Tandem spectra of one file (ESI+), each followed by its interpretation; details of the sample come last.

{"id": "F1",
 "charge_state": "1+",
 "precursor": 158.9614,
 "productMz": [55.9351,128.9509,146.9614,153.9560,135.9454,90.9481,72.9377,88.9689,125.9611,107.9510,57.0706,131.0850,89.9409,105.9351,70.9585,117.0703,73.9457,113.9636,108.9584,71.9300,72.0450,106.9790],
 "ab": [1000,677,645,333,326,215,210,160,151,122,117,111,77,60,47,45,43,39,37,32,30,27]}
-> Likely inorganic or metal-containing ion. Retention 6.2 min.

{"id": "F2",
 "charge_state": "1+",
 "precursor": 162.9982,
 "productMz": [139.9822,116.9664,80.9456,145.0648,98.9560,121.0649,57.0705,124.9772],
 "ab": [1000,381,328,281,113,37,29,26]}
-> Likely inorganic or metal-containing ion. Retention 6.2 min.

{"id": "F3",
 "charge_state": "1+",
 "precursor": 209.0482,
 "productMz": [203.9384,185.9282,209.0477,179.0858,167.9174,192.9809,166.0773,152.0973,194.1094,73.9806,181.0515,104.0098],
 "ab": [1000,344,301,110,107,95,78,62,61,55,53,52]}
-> Likely inorganic or metal-containing ion. A better scan would help confirm this. Retention 6.6 min.

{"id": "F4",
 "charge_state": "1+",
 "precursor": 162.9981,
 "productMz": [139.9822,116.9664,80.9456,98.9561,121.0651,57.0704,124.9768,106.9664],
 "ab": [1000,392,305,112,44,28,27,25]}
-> Likely inorganic or metal-containing ion. Retention 6.8 min.

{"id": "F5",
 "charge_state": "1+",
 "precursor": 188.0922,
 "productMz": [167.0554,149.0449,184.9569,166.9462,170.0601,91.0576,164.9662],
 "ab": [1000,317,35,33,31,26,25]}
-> Likely siloxane background ion. Retention 6.8 min.

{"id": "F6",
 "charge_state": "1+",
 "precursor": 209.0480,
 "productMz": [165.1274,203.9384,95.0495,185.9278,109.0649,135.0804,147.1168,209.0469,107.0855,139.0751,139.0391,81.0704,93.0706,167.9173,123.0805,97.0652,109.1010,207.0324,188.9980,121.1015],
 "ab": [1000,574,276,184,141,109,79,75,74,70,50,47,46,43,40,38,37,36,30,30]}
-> Likely inorganic or metal-containing ion. A better scan would help confirm this. Retention 7.1 min.

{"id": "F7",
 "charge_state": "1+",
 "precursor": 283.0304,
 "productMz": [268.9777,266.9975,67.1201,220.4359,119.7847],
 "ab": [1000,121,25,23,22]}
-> Likely inorganic or metal-containing ion. Retention 7.2 min.

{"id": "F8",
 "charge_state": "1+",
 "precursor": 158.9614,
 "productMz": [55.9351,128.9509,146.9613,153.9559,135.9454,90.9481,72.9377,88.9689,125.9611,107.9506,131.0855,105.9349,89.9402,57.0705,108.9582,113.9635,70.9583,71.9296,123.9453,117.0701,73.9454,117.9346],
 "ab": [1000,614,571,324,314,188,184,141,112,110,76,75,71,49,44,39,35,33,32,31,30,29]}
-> Likely inorganic or metal-containing ion. Retention 7.2 min.

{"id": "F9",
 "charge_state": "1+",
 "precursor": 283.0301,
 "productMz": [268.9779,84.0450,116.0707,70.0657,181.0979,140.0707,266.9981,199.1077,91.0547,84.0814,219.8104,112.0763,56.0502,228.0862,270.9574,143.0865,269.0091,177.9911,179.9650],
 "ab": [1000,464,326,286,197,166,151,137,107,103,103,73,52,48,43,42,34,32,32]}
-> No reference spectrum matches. Formula: undetermined. Low-mass fragments fit 70.0657 C4H8N+. Possible markers: 70.0657 (proline immonium). Retention 7.3 min.

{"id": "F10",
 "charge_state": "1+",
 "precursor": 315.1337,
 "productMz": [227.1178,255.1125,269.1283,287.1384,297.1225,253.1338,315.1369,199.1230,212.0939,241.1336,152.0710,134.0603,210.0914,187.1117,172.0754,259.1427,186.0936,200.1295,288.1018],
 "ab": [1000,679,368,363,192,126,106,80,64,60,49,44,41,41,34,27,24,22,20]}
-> [M+H]+ of C17H18N2O4; a weak lead is C=CC1=C(C)C(=O)NC1=Cc1[nH]c(C=O)c(CCC(=O)O)c1C or something close to it. Retention 7.4 min.
Structure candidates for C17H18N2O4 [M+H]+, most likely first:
- 29% C=CC1=C(C)C(=O)NC1=Cc1[nH]c(C=O)c(CCC(=O)O)c1C
- 23% C=CC1=C(C)C(=Cc2[nH]c(C=O)c(CCC(=O)O)c2C)NC1=O
- 48% none of these
Peak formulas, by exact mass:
- 134.0603 = C8H8NO+ loss of C9H11NO3
- 152.0710 = C8H10NO2+ loss of C9H9NO2
- 187.1117 = C13H15O+ loss of C4H4N2O3
- 199.1230 = C13H15N2+ loss of C4H4O4
- 210.0914 = C14H12NO+ loss of C3H7NO3
- 227.1178 = C14H15N2O+ loss of C3H4O3
- 241.1336 = C15H17N2O+ loss of C2H2O3
- 253.1338 = C16H17N2O+ loss of CH2O3
- 255.1125 = C15H15N2O2+ loss of C2H4O2
- 269.1283 = C16H17N2O2+ loss of CH2O2
- 315.1369 = precursor

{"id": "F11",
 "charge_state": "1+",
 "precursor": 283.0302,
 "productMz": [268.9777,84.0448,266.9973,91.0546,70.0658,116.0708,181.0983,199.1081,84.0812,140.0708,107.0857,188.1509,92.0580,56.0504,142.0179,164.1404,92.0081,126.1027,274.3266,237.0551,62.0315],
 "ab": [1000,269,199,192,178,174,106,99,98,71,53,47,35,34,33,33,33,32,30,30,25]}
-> Likely inorganic or metal-containing ion. A better scan would help confirm this. Retention 7.6 min.

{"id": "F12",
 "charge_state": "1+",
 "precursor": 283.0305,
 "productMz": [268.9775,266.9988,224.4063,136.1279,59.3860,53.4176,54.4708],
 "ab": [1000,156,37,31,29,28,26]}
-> Likely inorganic or metal-containing ion. A better scan would help confirm this. Retention 8.0 min.

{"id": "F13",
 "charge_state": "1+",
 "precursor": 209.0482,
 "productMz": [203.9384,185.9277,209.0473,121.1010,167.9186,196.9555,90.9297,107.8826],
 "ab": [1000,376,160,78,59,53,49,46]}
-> Likely inorganic or metal-containing ion. Retention 8.0 min.

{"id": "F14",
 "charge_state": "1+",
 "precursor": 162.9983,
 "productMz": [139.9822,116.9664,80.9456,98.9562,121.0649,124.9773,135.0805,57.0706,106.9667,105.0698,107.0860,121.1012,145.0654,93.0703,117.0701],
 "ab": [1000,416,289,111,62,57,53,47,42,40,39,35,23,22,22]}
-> Likely inorganic or metal-containing ion. Retention 8.2 min.

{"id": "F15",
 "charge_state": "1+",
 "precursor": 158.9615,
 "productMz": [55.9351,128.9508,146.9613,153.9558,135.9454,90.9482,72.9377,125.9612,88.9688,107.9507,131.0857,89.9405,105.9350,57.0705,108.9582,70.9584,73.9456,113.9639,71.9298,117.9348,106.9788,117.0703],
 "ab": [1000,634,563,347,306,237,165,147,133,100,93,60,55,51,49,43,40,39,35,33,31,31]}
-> Likely inorganic or metal-containing ion. Retention 8.3 min.

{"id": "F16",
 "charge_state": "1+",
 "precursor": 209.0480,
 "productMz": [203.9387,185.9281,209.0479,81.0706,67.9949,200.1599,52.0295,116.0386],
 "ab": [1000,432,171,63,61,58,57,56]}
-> Likely inorganic or metal-containing ion. Retention 8.4 min.

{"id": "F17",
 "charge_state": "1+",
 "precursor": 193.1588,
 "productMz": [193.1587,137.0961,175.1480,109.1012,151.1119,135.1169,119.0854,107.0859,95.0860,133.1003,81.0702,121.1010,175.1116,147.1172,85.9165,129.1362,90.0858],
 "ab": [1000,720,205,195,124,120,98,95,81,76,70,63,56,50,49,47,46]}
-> Ion C13H21O+, likely [M+H]+ of C13H20O; structure open. Retention 8.4 min.
Structure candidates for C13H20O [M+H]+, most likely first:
- 42% Ionone, CC(=O)C=CC1C(C)=CCCC1(C)C
- 4% 3,5,5-trimethyl-6-(2-methylprop-1-enyl)cyclohex-3-en-1-one, CC(C)=CC1C(=O)CC(C)=CC1(C)C
- 54% none of these
Peak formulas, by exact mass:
- 81.0702 = C6H9+ loss of C7H12O
- 95.0860 = C7H11+ loss of C6H10O
- 107.0859 = C8H11+ loss of C5H10O
- 109.1012 = C8H13+ loss of C5H8O
- 119.0854 = C9H11+ loss of C4H10O
- 121.1010 = C9H13+ loss of C4H8O
- 135.1169 = C10H15+ loss of C3H6O
- 137.0961 = C9H13O+ loss of C4H8
- 147.1172 = C11H15+ loss of C2H6O
- 151.1119 = C10H15O+ loss of C3H6
- 175.1480 = C13H19+ loss of H2O
- 193.1587 = precursor

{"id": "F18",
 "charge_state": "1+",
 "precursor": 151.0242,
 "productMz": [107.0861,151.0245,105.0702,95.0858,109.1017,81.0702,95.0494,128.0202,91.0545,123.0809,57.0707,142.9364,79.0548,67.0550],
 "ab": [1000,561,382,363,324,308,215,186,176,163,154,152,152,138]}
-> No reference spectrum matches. Formula: undetermined. Retention 8.5 min.

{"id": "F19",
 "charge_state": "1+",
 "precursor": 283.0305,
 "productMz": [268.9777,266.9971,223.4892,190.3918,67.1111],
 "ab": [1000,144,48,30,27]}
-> Likely inorganic or metal-containing ion. Retention 8.6 min.

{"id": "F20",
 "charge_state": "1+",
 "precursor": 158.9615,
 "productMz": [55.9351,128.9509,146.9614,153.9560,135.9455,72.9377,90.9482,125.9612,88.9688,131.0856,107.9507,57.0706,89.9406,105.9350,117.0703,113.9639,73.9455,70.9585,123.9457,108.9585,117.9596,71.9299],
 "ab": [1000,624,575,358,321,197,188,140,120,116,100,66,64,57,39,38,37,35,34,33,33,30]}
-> Likely inorganic or metal-containing ion. Retention 8.6 min.

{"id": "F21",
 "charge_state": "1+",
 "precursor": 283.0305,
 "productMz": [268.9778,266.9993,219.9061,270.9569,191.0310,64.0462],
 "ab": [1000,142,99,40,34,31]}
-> Likely inorganic or metal-containing ion. Retention 8.7 min.

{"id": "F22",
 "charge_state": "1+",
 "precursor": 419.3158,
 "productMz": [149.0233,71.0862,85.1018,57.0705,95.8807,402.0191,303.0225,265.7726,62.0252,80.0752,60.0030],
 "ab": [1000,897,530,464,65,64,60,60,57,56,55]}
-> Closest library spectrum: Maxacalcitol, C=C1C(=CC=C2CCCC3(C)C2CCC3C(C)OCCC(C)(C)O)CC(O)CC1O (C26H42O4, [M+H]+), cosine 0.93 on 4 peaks; too weak to name it. Ranked ion formulas (unconfirmed): C26H43O4+ (66% of fragment height). Top candidate: [M+H]+ of C26H42O4. If C26H43O4+: fragment formulas: 149.0233 C8H5O3+, 85.1018 C6H13+, 71.0862 C5H11+, 57.0705 C4H9+. Retention 8.8 min.

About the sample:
Organism: Nodularia sphaerocarpa PCC 7804
MS platform: Q Exactive HF
Preparation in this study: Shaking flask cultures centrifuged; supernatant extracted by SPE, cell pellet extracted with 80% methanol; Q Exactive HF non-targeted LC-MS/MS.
Sample: setting: shaking flask culture; extract: solid phase extraction; material: culture supernatant
Dataset: Non-targeted metabolomics with extracts of 20 cyanobacterial strains - contribution to microbeMASST
